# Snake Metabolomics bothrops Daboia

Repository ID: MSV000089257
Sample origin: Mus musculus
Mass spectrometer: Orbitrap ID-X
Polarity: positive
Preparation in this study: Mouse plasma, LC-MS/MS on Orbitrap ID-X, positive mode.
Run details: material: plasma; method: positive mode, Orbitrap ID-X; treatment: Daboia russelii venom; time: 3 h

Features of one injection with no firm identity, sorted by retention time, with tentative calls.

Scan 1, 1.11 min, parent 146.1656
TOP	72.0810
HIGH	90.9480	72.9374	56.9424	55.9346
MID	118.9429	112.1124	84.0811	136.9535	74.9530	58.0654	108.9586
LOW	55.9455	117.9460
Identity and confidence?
Tentatively spermidine, NCCCCNCCCN (C7H19N3, [M+H]+). Some main peaks are unassigned, so the spectrum may be mixed.

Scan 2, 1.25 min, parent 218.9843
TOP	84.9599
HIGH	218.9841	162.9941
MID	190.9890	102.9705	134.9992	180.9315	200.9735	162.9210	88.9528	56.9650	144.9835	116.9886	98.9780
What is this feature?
Reads as inorganic or metal-containing ion.

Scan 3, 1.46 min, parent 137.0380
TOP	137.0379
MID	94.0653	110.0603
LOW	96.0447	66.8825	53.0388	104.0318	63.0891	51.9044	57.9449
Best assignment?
Unassigned.

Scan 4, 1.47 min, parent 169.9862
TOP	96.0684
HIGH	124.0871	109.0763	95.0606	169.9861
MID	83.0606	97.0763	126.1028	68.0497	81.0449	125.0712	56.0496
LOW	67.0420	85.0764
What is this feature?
No annotation.

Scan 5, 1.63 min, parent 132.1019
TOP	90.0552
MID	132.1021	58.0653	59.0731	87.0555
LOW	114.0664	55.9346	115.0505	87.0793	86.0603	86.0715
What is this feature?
C6H14NO2+; most likely C6H13NO2 as [M+H]+. No structure assigned.
Annotated peaks: m/z 58.0653 C3H8N+ (C3H6O2 lost); m/z 90.0552 C3H8NO2+ (C3H6 lost); m/z 132.1021 C6H14NO2+ (precursor)

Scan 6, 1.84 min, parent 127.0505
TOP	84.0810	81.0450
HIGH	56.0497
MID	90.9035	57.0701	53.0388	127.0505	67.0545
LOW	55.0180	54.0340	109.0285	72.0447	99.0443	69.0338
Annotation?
C5H7N2O2+; most likely C5H6N2O2 as [M+H]+. No structure assigned.

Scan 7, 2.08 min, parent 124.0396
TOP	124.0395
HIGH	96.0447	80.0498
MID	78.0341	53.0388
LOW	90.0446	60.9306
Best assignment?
Likely nicotinic acid, O=C(O)c1cccnc1 (C6H5NO2, [M+H]+). Likely class: Pyridines and derivatives.
Annotated peaks: m/z 53.0388 C4H5+ (C2HNO2 lost); m/z 78.0341 C5H4N+ (CH2O2 lost); m/z 80.0498 C5H6N+ (CO2 lost); m/z 96.0447 C5H6NO+ (CO lost); m/z 124.0395 C6H6NO2+ (precursor)
Structure candidates for C6H5NO2 [M+H]+, most likely first: 0.74 nicotinic acid, O=C(O)c1cccnc1; 0.07 Isonicotinic acid, O=C(O)c1ccncc1; 0.03 1,4-dihydrofuro[3,4-b]pyrrol-6-one, O=C1OCc2cc[nH]c21; 0.16 none of these

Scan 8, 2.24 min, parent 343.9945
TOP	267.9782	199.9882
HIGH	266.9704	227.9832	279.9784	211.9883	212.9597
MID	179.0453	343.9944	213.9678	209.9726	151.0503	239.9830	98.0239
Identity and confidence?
Reads as inorganic or metal-containing ion.

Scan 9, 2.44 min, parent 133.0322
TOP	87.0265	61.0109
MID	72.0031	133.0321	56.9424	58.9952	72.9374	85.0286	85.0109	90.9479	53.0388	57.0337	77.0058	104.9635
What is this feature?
C5H9O2S+; most likely C5H8O2S as [M+H]+. No structure assigned. This scan alone may not settle the call.
Annotated peaks: m/z 53.0388 C4H5+ (CH4O2S lost); m/z 57.0337 C3H5O+ (C2H4OS lost); m/z 58.9952 C2H3S+ (C3H6O2 lost); m/z 61.0109 C2H5S+ (C3H4O2 lost); m/z 77.0058 C2H5OS+ (C3H4O lost); m/z 85.0109 C4H5S+ (CH4O2 lost); m/z 85.0286 C4H5O2+ (CH4S lost); m/z 87.0265 C4H7S+ (CH2O2 lost); m/z 133.0321 C5H9O2S+ (precursor)
Structure candidates for C5H8O2S [M+H]+, most likely first: 0.38 3-methylsulfanyloxolan-2-one, CSC1CCOC1=O; 0.62 none of these

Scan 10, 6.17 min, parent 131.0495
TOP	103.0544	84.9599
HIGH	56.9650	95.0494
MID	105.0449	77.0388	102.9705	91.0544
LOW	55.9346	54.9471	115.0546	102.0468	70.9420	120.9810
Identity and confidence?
Ion formula C9H7O+; adduct and structure open.

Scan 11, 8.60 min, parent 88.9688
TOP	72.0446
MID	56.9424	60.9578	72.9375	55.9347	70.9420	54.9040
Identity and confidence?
Reads as inorganic or metal-containing ion.

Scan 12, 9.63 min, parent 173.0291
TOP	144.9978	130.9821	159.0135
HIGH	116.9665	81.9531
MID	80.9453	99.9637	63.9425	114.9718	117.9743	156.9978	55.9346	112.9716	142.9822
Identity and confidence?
Reads as inorganic or metal-containing ion.

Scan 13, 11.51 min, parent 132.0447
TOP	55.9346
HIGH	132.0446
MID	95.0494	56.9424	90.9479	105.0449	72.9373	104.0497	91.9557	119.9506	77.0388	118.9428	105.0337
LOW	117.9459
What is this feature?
Tentative composition C8H6NO+. Some main peaks are unassigned, so the spectrum may be mixed.

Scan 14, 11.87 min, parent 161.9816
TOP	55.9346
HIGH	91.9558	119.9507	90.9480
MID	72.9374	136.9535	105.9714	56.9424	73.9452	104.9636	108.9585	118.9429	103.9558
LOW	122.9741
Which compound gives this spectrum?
Reads as inorganic or metal-containing ion.

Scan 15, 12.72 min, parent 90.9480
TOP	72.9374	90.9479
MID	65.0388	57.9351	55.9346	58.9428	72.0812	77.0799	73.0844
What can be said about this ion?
Neutral losses: H2O to 72.9374.

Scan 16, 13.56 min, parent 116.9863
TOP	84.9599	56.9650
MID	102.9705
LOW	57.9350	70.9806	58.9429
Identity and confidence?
Reads as inorganic or metal-containing ion.

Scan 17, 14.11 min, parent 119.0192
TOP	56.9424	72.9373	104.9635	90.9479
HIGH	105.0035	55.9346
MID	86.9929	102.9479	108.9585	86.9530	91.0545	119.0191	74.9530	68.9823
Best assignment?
Reads as inorganic or metal-containing ion.

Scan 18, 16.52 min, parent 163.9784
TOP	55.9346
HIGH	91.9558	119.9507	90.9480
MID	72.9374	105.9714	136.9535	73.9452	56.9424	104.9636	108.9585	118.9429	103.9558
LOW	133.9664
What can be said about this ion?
Reads as inorganic or metal-containing ion.

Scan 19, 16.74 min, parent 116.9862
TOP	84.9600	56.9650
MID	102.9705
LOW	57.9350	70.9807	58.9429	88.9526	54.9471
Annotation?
Reads as inorganic or metal-containing ion.

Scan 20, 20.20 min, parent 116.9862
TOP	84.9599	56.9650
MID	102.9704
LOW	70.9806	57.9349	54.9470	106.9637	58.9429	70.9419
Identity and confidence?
Reads as inorganic or metal-containing ion.

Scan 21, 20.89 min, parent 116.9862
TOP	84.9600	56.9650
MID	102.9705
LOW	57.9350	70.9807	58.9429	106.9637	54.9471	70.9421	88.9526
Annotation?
Reads as inorganic or metal-containing ion.

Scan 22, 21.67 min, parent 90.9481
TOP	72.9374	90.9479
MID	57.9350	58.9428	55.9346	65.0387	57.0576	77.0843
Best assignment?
Neutral losses: H2O to 72.9374.

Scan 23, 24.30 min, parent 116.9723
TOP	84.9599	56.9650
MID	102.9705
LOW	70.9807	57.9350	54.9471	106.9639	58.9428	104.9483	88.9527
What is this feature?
Reads as inorganic or metal-containing ion.

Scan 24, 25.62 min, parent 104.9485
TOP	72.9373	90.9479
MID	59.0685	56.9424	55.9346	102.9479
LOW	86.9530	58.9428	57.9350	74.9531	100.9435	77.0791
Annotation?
Reads as inorganic or metal-containing ion.

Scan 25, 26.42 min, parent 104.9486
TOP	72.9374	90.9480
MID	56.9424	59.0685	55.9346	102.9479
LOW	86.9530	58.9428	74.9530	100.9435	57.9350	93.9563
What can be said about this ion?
Reads as inorganic or metal-containing ion.

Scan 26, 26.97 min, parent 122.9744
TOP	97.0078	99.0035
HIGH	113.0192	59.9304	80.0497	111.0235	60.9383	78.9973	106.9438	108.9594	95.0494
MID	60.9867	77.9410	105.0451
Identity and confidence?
No annotation.

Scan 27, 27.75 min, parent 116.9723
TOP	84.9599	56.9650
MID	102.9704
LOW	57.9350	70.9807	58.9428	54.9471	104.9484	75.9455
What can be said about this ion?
Reads as inorganic or metal-containing ion.

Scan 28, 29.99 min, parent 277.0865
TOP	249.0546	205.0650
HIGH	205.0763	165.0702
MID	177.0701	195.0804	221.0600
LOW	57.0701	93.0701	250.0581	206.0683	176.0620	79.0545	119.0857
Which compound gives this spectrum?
Tentative composition C18H13O3+.
Annotated peaks: m/z 165.0702 C13H9+; m/z 177.0701 C14H9+; m/z 195.0804 C14H11O+ (C4H2O2 lost); m/z 205.0650 C15H9O+ (C3H4O2 lost); m/z 221.0600 C15H9O2+ (C3H4O lost); m/z 249.0546 C16H9O3+ (C2H4 lost)
Structure candidates for C18H14O4 [M+H-H2O]+, most likely first: 0.33 5-ethoxycarbonylphenanthrene-4-carboxylic acid, CCOC(=O)c1cccc2ccc3cccc(C(=O)O)c3c12; 0.67 none of these

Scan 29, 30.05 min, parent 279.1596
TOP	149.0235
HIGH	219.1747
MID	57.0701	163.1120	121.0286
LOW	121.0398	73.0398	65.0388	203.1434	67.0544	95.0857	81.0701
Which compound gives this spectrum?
Tentatively Diisobutyl phthalate, CC(C)COC(=O)c1ccccc1C(=O)OCC(C)C or a related isomer (C16H22O4, [M+H]+). Likely class: Benzene and substituted derivatives.
Annotated peaks: m/z 57.0701 C4H9+; m/z 121.0286 C7H5O2+; m/z 149.0235 C8H5O3+; m/z 163.1120 C11H15O+
Structure candidates for C16H22O4 [M+H]+, most likely first: 0.30 Dibutyl phthalate, CCCCOC(=O)c1ccccc1C(=O)OCCCC; 0.09 Diisobutyl phthalate, CC(C)COC(=O)c1ccccc1C(=O)OCC(C)C; 0.06 Di-tert-butyl phthalate, CC(C)(C)OC(=O)c1ccccc1C(=O)OC(C)(C)C; 0.55 none of these
